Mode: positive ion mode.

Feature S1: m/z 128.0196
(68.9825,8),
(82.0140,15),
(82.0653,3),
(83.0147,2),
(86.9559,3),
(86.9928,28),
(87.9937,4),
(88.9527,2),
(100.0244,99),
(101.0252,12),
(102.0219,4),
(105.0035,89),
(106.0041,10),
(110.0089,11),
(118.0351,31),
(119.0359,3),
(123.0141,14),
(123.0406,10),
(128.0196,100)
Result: Probably not a sample metabolite as such: magnesium adduct ion, MgC3H6NO3+. It comes off at 33 s.

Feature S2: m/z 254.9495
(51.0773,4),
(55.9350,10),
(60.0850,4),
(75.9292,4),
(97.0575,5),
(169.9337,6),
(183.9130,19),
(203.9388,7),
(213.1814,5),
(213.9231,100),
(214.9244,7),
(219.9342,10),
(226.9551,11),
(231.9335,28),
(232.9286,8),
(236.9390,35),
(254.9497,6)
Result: Reads as inorganic or metal-containing ion. It comes off at 38 s.

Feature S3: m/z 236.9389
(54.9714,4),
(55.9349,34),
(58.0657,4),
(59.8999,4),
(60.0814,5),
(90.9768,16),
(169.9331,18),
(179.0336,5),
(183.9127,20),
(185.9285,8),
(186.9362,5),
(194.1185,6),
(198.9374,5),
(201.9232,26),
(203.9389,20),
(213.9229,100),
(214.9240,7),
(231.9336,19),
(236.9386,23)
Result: Reads as inorganic or metal-containing ion. It comes off at 39 s.

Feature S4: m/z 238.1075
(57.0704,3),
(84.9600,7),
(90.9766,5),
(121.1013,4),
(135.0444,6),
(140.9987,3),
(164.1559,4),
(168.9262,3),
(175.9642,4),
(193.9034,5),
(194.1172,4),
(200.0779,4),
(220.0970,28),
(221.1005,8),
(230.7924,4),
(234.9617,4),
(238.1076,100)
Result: C12H16NO4+; most likely C12H15NO4 as [M+H]+. No structure assigned. It comes off at 45 s.

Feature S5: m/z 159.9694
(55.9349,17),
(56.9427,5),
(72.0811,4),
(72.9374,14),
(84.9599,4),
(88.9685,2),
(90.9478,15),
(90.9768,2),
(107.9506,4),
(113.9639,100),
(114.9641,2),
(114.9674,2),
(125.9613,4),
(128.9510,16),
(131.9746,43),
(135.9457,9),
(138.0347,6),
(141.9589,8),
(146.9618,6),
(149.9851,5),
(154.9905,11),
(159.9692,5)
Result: Reads as inorganic or metal-containing ion. It comes off at 48 s.

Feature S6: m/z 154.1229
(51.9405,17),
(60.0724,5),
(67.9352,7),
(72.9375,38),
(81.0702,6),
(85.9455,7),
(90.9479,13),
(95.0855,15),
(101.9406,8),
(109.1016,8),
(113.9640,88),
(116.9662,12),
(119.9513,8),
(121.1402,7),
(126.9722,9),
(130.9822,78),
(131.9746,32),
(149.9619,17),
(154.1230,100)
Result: Reads as inorganic or metal-containing ion. It comes off at 49 s.

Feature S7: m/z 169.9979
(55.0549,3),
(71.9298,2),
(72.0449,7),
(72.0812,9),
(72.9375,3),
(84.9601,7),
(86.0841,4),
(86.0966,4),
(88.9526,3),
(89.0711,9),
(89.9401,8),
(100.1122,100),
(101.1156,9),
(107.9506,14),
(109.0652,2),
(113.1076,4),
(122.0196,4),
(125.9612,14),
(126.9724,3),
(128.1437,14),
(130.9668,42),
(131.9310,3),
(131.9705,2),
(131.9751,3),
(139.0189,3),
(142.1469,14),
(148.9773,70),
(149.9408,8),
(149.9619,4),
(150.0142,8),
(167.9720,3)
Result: Unknown. It comes off at 117 s.

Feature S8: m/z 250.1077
(51.9328,4),
(119.9661,6),
(126.1283,8),
(152.1572,5),
(152.1634,5),
(178.0870,9) <C10H12NO2+ (C3H4O2 lost)>,
(192.1029,10) <C11H14NO2+ (C2H2O2 lost)>,
(220.0977,24) <C12H14NO3+ (CH2O lost)>,
(226.9556,12),
(250.1077,100) <C13H16NO4+ precursor>
Result: Tentative composition C13H16NO4+. It comes off at 177 s.

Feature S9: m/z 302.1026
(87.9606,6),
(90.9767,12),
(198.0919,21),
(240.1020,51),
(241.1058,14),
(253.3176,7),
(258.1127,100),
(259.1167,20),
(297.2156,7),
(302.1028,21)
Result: Tentative formulas, best first: C16H16NO5+ 0.87. The first would be C16H15NO5 as [M+H]+. If C16H16NO5+: peaks explained: 258.1127 C15H16NO3+, 240.1020 C15H14NO2+, 198.0919 C13H12NO+. Losses from the precursor: CO2 to 258.1127. It comes off at 178 s.

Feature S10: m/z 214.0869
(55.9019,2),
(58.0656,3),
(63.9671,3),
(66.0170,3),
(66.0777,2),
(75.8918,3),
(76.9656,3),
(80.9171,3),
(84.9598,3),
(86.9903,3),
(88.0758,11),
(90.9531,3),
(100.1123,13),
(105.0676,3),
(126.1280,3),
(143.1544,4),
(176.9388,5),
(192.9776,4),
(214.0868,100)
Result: By mass alone: 88.0758 C4H10NO+, 58.0656 C3H8N+. It comes off at 179 s.

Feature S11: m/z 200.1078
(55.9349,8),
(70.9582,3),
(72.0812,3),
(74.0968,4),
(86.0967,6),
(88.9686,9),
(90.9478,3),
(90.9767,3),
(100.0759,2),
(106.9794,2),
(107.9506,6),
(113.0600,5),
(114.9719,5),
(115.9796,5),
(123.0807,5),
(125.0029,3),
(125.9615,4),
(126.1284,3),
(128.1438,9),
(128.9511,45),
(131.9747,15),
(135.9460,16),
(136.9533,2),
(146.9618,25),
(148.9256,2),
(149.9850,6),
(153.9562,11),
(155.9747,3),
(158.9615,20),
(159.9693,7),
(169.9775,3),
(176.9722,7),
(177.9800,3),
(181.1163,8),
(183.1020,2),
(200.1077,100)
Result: Reads as inorganic or metal-containing ion. It comes off at 181 s.

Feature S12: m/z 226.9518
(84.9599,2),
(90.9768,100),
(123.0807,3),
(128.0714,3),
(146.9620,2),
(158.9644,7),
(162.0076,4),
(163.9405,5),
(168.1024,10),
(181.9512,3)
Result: Reads as inorganic or metal-containing ion. It comes off at 184 s.

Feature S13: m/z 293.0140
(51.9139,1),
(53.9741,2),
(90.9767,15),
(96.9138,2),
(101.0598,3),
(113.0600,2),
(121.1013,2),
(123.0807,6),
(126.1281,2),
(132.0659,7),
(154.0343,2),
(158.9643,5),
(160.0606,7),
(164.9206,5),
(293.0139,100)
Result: The ion is C9H10N4NaO2S2+. Another ion of the same compound would help confirm this. It comes off at 216 s.

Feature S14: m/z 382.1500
(62.9609,3),
(64.9779,4),
(85.0578,3),
(90.9768,4),
(176.1076,30) <C11H14NO+>,
(177.1104,5),
(188.1076,5) <C12H14NO+ (C6H10O7 lost)>,
(194.0820,15) <C10H12NO3+ (C8H12O5 lost)>,
(196.0758,3),
(204.1024,31) <C12H14NO2+ (C6H10O6 lost)>,
(212.1077,6) <C14H14NO+ (C4H10O7 lost)>,
(218.1177,9) <C13H16NO2+ (C5H8O6 lost)>,
(222.1127,65) <C12H16NO3+ (C6H8O5 lost)>,
(223.1160,9),
(228.1021,8) <C14H14NO2+ (C4H10O6 lost)>,
(232.0859,4),
(232.0972,10) <C13H14NO3+ (C5H10O5 lost)>,
(239.1095,3),
(246.1122,5) <C14H16NO3+ (C4H8O5 lost)>,
(250.1078,4),
(256.0970,10) <C15H14NO3+ (C3H10O5 lost)>,
(274.1081,9) <C15H16NO4+ (C3H8O4 lost)>,
(292.1182,100) <C15H18NO5+ (C3H6O3 lost)>,
(293.1220,19),
(301.7164,4),
(320.1490,16) <C17H22NO5+ (CH2O3 lost)>,
(321.1536,6),
(338.1601,89) <C17H24NO6+ (CO2 lost)>,
(339.1639,28),
(364.1383,20),
(365.1429,4),
(382.1502,45) <C18H24NO8+ precursor>
Result: C18H24NO8+; most likely C18H23NO8 as [M+H]+. No structure assigned. It comes off at 228 s.

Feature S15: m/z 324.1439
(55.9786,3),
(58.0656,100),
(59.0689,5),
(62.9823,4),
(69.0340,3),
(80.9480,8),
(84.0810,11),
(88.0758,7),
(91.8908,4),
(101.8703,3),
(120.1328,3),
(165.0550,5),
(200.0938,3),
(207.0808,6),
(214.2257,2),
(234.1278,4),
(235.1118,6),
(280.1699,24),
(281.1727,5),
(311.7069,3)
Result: Tentative formulas, best first: C16H22NO6+ 0.22. By mass alone: 88.0758 C4H10NO+, 84.0810 C5H10N+, 58.0656 C3H8N+. It comes off at 230 s.

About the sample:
Mass spectrometer: Q Exactive
Sample metadata: run type: pooled QC
Data set: Nicotine Feeding Response Metabolomics
